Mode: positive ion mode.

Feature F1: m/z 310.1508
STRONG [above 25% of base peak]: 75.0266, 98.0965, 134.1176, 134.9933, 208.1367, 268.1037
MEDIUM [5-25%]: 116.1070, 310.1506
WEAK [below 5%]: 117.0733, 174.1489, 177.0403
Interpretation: Losses from the precursor: C3H6 to 268.1037, C6H8O6 to 134.1176. Small ions: 134.1176 C6H16NO2+, 116.1070 C6H14NO+, 98.0965 C6H12N+. Formula candidates: C13H28NO3S2+ 0.19. Observed at 320 s.

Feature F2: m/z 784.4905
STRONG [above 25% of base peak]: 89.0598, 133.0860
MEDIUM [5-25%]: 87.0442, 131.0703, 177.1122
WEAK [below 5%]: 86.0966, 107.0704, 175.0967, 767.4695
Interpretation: [M+NH4]+ of C34H70O18, probably HO-PEG17-OH, OCCOCCOCCOCCOCCOCCOCCOCCOCCOCCOCCOCCOCCOCCOCCOCCOCCO. Class: Organooxygen compounds. Estimated probability 0.87. Observed at 310 s.
Chance of each structure for C34H70O18 [M+NH4]+: 0.87 HO-PEG17-OH, OCCOCCOCCOCCOCCOCCOCCOCCOCCOCCOCCOCCOCCOCCOCCOCCOCCO; 0.13 other
Peak formulas, by exact mass: 87.0442: C4H7O2+; 89.0598: C4H9O2+; 131.0703: C6H11O3+; 133.0860: C6H13O3+; 177.1122: C8H17O4+

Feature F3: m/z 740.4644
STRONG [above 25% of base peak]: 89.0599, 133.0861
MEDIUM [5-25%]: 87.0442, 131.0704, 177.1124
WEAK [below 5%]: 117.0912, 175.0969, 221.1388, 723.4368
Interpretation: [M+NH4]+ of C32H66O17, probably HO-PEG16-OH, OCCOCCOCCOCCOCCOCCOCCOCCOCCOCCOCCOCCOCCOCCOCCOCCO. Class: Organooxygen compounds. Estimated probability 0.84. Observed at 302 s.
Chance of each structure for C32H66O17 [M+NH4]+: 0.84 HO-PEG16-OH, OCCOCCOCCOCCOCCOCCOCCOCCOCCOCCOCCOCCOCCOCCOCCOCCO; 0.16 other
Peak formulas, by exact mass: 87.0442: C4H7O2+; 89.0599: C4H9O2+; 131.0704: C6H11O3+; 133.0861: C6H13O3+; 177.1124: C8H17O4+

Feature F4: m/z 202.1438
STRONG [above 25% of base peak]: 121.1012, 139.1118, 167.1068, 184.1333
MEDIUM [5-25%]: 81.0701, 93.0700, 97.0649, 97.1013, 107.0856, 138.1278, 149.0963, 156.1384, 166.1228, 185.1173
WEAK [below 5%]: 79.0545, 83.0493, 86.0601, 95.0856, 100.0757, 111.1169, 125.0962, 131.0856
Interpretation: Tentatively 10-amino-10-oxodecanoic acid, NC(=O)CCCCCCCCC(=O)O (C10H19NO3, [M+H]+). Class: Fatty Acyls. Estimated probability 0.62. Observed at 298 s.
Chance of each structure for C10H19NO3 [M+H]+: 0.62 10-amino-10-oxodecanoic acid, NC(=O)CCCCCCCCC(=O)O; 0.08 8-amino-3,6-dimethyl-8-oxooctanoic acid, CC(CCC(C)CC(=O)O)CC(N)=O; 0.30 other
Peak formulas, by exact mass: 79.0545: C6H7+; 81.0701: C6H9+; 93.0700: C7H9+; 95.0856: C7H11+; 97.0649: C6H9O+; 97.1013: C7H13+; 107.0856: C8H11+; 111.1169: C8H15+; 121.1012: C9H13+; 131.0856: C10H11+; 138.1278: C9H16N+; 139.1118: C9H15O+; 149.0963: C10H13O+; 156.1384: C9H18NO+; 166.1228: C10H16NO+; 167.1068: C10H15O2+; 184.1333: C10H18NO2+; 185.1173: C10H17O3+

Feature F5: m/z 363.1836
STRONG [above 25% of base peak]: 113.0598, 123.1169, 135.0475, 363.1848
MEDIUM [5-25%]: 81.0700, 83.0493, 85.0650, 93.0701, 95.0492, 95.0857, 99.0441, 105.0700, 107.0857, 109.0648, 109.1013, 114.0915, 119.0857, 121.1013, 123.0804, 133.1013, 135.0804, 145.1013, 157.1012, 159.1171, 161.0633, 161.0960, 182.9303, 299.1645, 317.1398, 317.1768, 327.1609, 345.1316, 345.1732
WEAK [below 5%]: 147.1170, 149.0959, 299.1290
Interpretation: Losses from the precursor: H2O to 345.1732. Small ions: 159.1171 C12H15+, 157.1012 C12H13+, 149.0959 C10H13O+, 147.1170 C11H15+, 145.1013 C11H13+, 135.0804 C9H11O+, 133.1013 C10H13+, 123.1169 C9H15+, 123.0804 C8H11O+, 121.1013 C9H13+, 119.0857 C9H11+, 114.0915 C6H12NO+, 113.0598 C6H9O2+, 109.1013 C8H13+, 109.0648 C7H9O+, 107.0857 C8H11+, 105.0700 C8H9+, 99.0441 C5H7O2+, 95.0857 C7H11+, 95.0492 C6H7O+, 93.0701 C7H9+, 85.0650 C5H9O+, 83.0493 C5H7O+, 81.0700 C6H9+. Formula candidates: C17H31O6S+ 0.23. Observed at 322 s.

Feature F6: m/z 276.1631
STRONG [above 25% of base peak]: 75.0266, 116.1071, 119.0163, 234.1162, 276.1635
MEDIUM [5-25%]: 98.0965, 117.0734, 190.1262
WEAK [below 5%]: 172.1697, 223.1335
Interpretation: Tentative composition C13H26NO3S+. This ion alone may not settle the call. Estimated probability 0.54. Observed at 301 s.
Peak formulas, by exact mass: 75.0266: C3H7S+; 98.0965: C6H12N+; 116.1071: C6H14NO+; 117.0734: C6H13S+; 119.0163: C4H7O2S+; 190.1262: C9H20NOS+; 234.1162: C10H20NO3S+; 276.1635: C13H26NO3S+ precursor

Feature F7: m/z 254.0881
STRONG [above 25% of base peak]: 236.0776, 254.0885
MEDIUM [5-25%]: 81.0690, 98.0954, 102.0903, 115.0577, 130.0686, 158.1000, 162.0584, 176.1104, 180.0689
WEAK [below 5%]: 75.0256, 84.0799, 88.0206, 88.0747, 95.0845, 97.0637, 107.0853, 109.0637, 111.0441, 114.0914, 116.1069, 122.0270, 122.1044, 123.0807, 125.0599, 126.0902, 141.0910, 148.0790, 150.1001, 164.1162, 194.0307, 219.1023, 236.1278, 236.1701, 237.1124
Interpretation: Losses from the precursor: H2O to 236.0776. Formula candidates: C9H20NO3S2+ 0.12. Observed at 315 s.

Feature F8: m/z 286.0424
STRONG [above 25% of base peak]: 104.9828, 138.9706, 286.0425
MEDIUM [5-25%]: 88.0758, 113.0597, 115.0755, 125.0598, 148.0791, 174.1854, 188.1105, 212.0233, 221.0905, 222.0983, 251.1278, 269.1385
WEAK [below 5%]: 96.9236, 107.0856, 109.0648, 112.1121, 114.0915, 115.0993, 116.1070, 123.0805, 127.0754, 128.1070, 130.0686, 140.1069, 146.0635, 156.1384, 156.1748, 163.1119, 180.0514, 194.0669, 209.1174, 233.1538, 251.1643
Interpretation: No annotation. Observed at 327 s.

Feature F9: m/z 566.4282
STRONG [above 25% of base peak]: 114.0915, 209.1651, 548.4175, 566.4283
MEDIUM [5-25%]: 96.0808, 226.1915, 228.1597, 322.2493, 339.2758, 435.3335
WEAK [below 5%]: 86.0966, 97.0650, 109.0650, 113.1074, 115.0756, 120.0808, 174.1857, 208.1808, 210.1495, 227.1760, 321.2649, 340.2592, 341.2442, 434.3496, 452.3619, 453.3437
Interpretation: Tentatively O=C1CCCCCNC(=O)CCCCCNC(=O)CCCCCNC(=O)CCCCCNC(=O)CCCCCN1 (C30H55N5O5, [M+H]+). Estimated probability 0.58. Observed at 295 s.
Chance of each structure for C30H55N5O5 [M+H]+: 0.58 O=C1CCCCCNC(=O)CCCCCNC(=O)CCCCCNC(=O)CCCCCNC(=O)CCCCCN1; 0.42 other
Peak formulas, by exact mass: 96.0808: C6H10N+; 113.1074: C6H13N2+; 114.0915: C6H12NO+; 208.1808: C12H22N3+; 209.1651: C12H21N2O+; 226.1915: C12H24N3O+; 227.1760: C12H23N2O2+; 228.1597: C12H22NO3+; 321.2649: C18H33N4O+; 322.2493: C18H32N3O2+; 339.2758: C18H35N4O2+; 340.2592: C18H34N3O3+; 341.2442: C18H33N2O4+; 435.3335: C24H43N4O3+; 453.3437: C24H45N4O4+; 548.4175: C30H54N5O4+; 566.4283: C30H56N5O5+ precursor

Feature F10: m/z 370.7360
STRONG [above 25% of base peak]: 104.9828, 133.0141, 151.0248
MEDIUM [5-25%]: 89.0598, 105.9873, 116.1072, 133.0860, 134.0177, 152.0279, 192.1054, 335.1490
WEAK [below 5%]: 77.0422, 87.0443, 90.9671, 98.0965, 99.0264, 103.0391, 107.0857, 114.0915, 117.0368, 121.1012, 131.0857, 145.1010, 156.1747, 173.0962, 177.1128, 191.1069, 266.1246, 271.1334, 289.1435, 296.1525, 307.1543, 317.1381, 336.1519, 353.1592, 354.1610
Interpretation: Small ions: 133.0860 C6H13O3+, 116.1072 C6H14NO+, 89.0598 C4H9O2+. Observed at 302 s.

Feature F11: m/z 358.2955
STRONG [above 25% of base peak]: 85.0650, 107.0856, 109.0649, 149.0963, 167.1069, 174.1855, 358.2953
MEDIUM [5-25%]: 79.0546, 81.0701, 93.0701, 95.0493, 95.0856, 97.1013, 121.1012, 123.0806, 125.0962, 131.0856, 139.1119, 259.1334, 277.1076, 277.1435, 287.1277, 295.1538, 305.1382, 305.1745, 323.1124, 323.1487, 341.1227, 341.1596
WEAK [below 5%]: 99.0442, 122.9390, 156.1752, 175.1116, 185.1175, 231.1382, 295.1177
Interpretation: Tentative composition C20H40NO4+. The call may need more than this one scan. Estimated probability 0.51. Observed at 318 s.
Peak formulas, by exact mass: 79.0546: C6H7+; 81.0701: C6H9+; 85.0650: C5H9O+; 93.0701: C7H9+; 95.0493: C6H7O+; 95.0856: C7H11+; 97.1013: C7H13+; 99.0442: C5H7O2+; 107.0856: C8H11+; 109.0649: C7H9O+; 121.1012: C9H13+; 123.0806: C8H11O+; 125.0962: C8H13O+; 131.0856: C10H11+; 139.1119: C9H15O+; 149.0963: C10H13O+; 156.1752: C10H22N+; 167.1069: C10H15O2+; 174.1855: C10H24NO+; 175.1116: C12H15O+; 185.1175: C10H17O3+; 358.2953: C20H40NO4+ precursor

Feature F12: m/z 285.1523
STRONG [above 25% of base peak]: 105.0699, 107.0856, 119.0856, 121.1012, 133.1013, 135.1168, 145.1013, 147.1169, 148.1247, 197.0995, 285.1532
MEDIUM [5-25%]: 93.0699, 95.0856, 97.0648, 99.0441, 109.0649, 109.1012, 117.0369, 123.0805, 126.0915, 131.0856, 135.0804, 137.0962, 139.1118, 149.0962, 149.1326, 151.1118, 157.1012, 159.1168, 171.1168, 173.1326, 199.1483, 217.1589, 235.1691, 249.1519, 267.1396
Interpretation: Tentative composition C15H25O3S+. Estimated probability 0.66. Observed at 316 s.
Peak formulas, by exact mass: 93.0699: C7H9+; 95.0856: C7H11+; 97.0648: C6H9O+; 99.0441: C5H7O2+; 105.0699: C8H9+; 107.0856: C8H11+; 109.0649: C7H9O+; 109.1012: C8H13+; 117.0369: C5H9OS+; 119.0856: C9H11+; 121.1012: C9H13+; 123.0805: C8H11O+; 131.0856: C10H11+; 133.1013: C10H13+; 135.0804: C9H11O+; 135.1168: C10H15+; 137.0962: C9H13O+; 139.1118: C9H15O+; 145.1013: C11H13+; 147.1169: C11H15+; 148.1247: C11H16+•; 149.0962: C10H13O+; 149.1326: C11H17+; 151.1118: C10H15O+; 157.1012: C12H13+; 159.1168: C12H15+; 171.1168: C13H15+; 173.1326: C13H17+; 197.0995: C11H17OS+; 199.1483: C15H19+; 217.1589: C15H21O+; 235.1691: C15H23O2+; 285.1532: C15H25O3S+ precursor

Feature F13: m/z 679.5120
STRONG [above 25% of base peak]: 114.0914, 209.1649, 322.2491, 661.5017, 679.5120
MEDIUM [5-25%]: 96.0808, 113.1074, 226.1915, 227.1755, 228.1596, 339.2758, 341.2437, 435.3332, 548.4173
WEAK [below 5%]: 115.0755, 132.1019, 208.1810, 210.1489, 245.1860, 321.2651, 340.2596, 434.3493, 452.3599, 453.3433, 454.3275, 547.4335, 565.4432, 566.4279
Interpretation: Tentative composition C36H67N6O6+. This scan alone may not settle the call. Estimated probability 0.88. Observed at 310 s.
Peak formulas, by exact mass: 96.0808: C6H10N+; 113.1074: C6H13N2+; 114.0914: C6H12NO+; 208.1810: C12H22N3+; 209.1649: C12H21N2O+; 226.1915: C12H24N3O+; 227.1755: C12H23N2O2+; 228.1596: C12H22NO3+; 321.2651: C18H33N4O+; 322.2491: C18H32N3O2+; 339.2758: C18H35N4O2+; 340.2596: C18H34N3O3+; 341.2437: C18H33N2O4+; 434.3493: C24H44N5O2+; 435.3332: C24H43N4O3+; 452.3599: C24H46N5O3+; 548.4173: C30H54N5O4+; 566.4279: C30H56N5O5+; 661.5017: C36H65N6O5+; 679.5120: C36H67N6O6+ precursor

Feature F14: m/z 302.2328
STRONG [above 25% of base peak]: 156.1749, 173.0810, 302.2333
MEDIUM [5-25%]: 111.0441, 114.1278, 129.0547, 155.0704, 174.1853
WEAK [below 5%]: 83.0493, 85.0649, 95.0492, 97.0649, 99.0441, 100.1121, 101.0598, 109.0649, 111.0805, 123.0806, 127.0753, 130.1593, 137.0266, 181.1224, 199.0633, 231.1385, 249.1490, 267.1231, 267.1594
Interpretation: [M+H]+ of C16H31NO4; a weak lead is 6-[2-(dibutylamino)ethoxy]-6-oxohexanoic acid, CCCCN(CCCC)CCOC(=O)CCCCC(=O)O or something close to it. Class: Fatty Acyls. Estimated probability 0.51. Observed at 295 s.
Chance of each structure for C16H31NO4 [M+H]+: 0.37 6-[2-(dibutylamino)ethoxy]-6-oxohexanoic acid, CCCCN(CCCC)CCOC(=O)CCCCC(=O)O; 0.63 other
Peak formulas, by exact mass: 83.0493: C5H7O+; 95.0492: C6H7O+; 100.1121: C6H14N+; 101.0598: C5H9O2+; 109.0649: C7H9O+; 111.0441: C6H7O2+; 114.1278: C7H16N+; 129.0547: C6H9O3+; 155.0704: C8H11O3+; 156.1749: C10H22N+; 173.0810: C8H13O4+; 174.1853: C10H24NO+; 302.2333: C16H32NO4+ precursor

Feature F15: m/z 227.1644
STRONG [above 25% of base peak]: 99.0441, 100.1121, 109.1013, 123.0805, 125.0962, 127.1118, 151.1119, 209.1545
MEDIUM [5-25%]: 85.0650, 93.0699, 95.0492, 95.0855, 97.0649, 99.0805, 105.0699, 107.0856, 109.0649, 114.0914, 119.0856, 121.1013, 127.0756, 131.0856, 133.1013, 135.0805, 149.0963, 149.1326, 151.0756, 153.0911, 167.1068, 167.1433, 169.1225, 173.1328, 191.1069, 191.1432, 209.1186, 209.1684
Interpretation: Ion C13H23O3+, likely [M+H]+ of C13H22O3; structure open. Estimated probability 0.87. Observed at 297 s.
Chance of each structure for C13H22O3 [M+H]+: 0.19 6,6-dimethyl-2,5,10-undecanetrione, CC(=O)CCCC(C)(C)C(=O)CCC(C)=O; 0.81 other
Peak formulas, by exact mass: 85.0650: C5H9O+; 93.0699: C7H9+; 95.0492: C6H7O+; 95.0855: C7H11+; 97.0649: C6H9O+; 99.0441: C5H7O2+; 99.0805: C6H11O+; 105.0699: C8H9+; 107.0856: C8H11+; 109.0649: C7H9O+; 109.1013: C8H13+; 119.0856: C9H11+; 121.1013: C9H13+; 123.0805: C8H11O+; 125.0962: C8H13O+; 127.0756: C7H11O2+; 127.1118: C8H15O+; 131.0856: C10H11+; 133.1013: C10H13+; 149.0963: C10H13O+; 149.1326: C11H17+; 151.1119: C10H15O+; 153.0911: C9H13O2+; 167.1068: C10H15O2+; 167.1433: C11H19O+; 169.1225: C10H17O2+; 173.1328: C13H17+; 191.1432: C13H19O+; 209.1545: C13H21O2+

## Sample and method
Source given for the study: environmental samples
MS platform: Q Exactive
Study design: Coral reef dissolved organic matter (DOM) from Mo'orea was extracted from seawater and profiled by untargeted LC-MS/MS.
Method: Q Exactive LC-MS/MS, PPL extract
Material: seawater DOM (PPL extract)
Setting: coral reef, Mo'orea
Title: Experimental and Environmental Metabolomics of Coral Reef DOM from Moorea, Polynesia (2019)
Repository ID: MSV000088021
